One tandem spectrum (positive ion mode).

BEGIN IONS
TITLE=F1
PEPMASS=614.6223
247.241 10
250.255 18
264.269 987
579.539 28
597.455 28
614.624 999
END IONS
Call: Probably Cer 42:1;O2, C42H83NO3, as [M+H-2H2O]+. This scan alone may not settle the call. Observed at 8.9 min.
Fragment ions: m/z 264.269 C18H34N+ | m/z 614.624 precursor

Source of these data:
Species: Homo sapiens
Preparation in this study: Serum lipid extraction.
Clinical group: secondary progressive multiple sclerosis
Method: LC-QTOF positive mode
Material: serum
Data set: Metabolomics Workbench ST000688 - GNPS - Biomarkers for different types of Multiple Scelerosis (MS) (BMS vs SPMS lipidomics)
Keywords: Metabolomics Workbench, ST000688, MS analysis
